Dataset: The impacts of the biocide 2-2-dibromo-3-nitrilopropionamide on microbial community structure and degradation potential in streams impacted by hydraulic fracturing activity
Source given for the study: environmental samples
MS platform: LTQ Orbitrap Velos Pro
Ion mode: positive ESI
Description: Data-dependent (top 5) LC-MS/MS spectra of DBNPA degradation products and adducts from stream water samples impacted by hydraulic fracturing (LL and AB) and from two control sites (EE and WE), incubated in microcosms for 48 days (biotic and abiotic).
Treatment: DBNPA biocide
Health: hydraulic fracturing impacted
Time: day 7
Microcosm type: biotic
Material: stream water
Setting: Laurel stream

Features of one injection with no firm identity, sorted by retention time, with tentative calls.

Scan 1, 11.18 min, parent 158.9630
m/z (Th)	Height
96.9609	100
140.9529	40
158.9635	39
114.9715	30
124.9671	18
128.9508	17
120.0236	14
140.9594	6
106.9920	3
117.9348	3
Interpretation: Likely inorganic or metal-containing ion.

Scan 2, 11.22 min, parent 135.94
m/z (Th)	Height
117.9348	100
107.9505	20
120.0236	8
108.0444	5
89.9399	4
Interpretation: Likely inorganic or metal-containing ion.

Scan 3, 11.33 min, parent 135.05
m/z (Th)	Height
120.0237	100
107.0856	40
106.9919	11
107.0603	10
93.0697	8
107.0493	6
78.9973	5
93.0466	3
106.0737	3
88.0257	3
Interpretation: No formula scored well. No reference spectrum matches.

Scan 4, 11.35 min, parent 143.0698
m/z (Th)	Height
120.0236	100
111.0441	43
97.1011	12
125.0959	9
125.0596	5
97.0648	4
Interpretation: No formula scored well. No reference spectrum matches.

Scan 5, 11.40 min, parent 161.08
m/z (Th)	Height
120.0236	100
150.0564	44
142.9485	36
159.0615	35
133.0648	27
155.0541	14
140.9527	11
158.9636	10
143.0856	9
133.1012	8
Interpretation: No formula scored well. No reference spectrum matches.

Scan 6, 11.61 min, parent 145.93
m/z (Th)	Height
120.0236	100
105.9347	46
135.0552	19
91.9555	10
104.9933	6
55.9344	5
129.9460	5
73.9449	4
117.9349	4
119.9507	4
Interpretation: Likely inorganic or metal-containing ion.

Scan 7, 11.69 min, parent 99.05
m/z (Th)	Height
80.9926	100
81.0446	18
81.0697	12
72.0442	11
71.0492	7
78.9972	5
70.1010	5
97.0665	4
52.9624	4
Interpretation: No formula scored well. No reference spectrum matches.

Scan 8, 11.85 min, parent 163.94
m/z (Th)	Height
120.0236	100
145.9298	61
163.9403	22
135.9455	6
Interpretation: Likely inorganic or metal-containing ion.

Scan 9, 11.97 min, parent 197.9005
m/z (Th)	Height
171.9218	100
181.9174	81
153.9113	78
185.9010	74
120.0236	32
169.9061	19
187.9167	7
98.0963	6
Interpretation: Likely inorganic or metal-containing ion.

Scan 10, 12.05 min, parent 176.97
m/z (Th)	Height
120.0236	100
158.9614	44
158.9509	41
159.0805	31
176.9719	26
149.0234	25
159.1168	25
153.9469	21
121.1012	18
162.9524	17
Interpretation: No formula scored well. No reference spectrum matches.

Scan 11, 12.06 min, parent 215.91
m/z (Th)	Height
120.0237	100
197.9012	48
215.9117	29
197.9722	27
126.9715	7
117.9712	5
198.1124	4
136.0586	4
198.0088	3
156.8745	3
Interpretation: Likely inorganic or metal-containing ion. This scan alone may not settle the call.

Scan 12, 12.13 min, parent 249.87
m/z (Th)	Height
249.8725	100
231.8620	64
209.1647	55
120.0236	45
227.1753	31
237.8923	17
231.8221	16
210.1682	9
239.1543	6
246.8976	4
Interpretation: Likely inorganic or metal-containing ion.

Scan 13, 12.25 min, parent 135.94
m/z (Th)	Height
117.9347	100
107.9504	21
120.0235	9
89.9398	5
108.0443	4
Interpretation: Likely inorganic or metal-containing ion.

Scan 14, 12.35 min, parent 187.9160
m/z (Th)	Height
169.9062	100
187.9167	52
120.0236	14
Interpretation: Likely inorganic or metal-containing ion.

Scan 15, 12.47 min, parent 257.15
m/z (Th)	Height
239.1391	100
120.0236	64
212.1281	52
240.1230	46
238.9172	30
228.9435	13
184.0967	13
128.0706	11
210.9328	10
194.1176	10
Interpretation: No formula scored well. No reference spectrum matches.

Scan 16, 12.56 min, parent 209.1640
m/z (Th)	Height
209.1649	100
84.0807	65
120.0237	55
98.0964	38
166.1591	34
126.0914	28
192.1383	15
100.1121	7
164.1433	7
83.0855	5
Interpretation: Fragments with one fitting formula: 166.1591 C11H20N+, 164.1433 C11H18N+, 100.1121 C6H14N+, 98.0964 C6H12N+, 84.0807 C5H10N+, 83.0855 C6H11+. Often a marker: 84.0807 (lysine or pipecolate immonium); isomers are possible. No formula scored well. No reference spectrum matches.

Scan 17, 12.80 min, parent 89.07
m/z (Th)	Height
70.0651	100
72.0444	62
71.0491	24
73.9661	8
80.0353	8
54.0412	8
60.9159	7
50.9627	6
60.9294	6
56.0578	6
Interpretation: Fragments with one fitting formula: 72.0444 C3H6NO+. No formula scored well. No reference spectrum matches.

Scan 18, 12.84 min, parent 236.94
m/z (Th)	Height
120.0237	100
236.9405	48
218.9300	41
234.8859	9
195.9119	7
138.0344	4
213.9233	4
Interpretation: Likely inorganic or metal-containing ion.

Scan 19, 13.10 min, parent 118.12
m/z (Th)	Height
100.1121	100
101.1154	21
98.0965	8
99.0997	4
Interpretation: No formula scored well. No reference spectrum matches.

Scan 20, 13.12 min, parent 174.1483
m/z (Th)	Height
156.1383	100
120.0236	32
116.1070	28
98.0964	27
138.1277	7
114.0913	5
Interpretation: Fragments with one fitting formula: 98.0964 C6H12N+. No formula scored well. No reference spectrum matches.

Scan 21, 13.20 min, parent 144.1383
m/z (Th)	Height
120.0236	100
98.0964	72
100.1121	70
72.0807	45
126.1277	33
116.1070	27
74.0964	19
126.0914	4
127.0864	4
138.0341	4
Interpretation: Fragments with one fitting formula: 126.1277 C8H16N+, 100.1121 C6H14N+, 98.0964 C6H12N+, 74.0964 C4H12N+, 72.0807 C4H10N+. No formula scored well. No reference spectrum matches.

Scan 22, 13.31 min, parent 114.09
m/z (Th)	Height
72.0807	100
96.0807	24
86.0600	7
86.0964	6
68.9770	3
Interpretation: Fragments with one fitting formula: 96.0807 C6H10N+, 86.0964 C5H12N+, 86.0600 C4H8NO+, 72.0807 C4H10N+. No formula scored well. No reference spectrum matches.

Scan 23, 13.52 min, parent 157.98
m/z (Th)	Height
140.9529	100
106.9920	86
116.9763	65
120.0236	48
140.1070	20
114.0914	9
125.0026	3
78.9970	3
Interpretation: Probably not a sample metabolite as such: calcium adduct ion, CaC5H7OCl+.

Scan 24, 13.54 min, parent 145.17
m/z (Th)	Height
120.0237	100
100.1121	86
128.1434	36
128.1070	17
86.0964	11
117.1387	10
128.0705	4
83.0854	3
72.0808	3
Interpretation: Fragments with one fitting formula: 128.1434 C8H18N+, 117.1387 C6H17N2+, 100.1121 C6H14N+, 86.0964 C5H12N+. No formula scored well. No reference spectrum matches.

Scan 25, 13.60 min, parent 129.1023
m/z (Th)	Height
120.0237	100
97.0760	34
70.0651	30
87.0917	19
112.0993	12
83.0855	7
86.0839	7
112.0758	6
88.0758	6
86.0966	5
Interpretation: Fragments with one fitting formula: 97.0760 C5H9N2+, 88.0758 C4H10NO+, 87.0917 C4H11N2+, 86.0966 C5H12N+, 83.0855 C6H11+, 70.0651 C4H8N+. Often a marker: 70.0651 (proline immonium); isomers are possible. No formula scored well. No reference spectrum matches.

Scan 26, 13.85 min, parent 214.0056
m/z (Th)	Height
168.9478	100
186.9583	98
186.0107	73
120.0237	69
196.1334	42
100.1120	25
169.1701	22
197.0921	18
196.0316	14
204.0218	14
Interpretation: No formula scored well. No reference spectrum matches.

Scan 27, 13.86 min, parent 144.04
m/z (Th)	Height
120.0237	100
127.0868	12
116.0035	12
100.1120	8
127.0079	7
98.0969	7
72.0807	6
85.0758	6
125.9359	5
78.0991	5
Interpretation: No formula scored well. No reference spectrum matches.

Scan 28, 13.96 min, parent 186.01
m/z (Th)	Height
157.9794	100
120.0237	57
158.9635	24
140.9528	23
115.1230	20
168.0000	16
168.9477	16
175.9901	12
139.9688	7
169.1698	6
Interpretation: No formula scored well. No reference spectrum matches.

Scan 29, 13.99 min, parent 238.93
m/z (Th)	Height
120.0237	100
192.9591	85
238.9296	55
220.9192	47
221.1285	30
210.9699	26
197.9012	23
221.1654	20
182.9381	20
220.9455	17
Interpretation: Likely inorganic or metal-containing ion.

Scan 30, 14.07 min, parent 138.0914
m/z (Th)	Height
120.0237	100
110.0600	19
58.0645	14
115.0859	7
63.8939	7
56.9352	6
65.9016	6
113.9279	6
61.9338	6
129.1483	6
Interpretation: Fragments with one fitting formula: 58.0645 C3H8N+. No formula scored well. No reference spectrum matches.

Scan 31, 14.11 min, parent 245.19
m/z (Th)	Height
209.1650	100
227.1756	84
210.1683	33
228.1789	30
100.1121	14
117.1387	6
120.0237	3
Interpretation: No formula scored well. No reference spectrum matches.

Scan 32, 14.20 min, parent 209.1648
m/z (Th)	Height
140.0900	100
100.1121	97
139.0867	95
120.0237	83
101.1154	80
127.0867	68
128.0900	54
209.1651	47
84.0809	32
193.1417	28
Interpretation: Fragments with one fitting formula: 100.1121 C6H14N+, 84.0809 C5H10N+. Often a marker: 84.0809 (lysine or pipecolate immonium); isomers are possible. No formula scored well. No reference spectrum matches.

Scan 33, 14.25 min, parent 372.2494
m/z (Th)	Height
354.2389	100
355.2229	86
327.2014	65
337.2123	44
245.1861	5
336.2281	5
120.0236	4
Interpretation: No formula scored well. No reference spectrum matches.

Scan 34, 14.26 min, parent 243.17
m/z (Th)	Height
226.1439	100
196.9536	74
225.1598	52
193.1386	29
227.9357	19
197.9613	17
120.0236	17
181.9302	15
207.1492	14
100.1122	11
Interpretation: Fragments with one fitting formula: 100.1122 C6H14N+. No formula scored well. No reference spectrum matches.
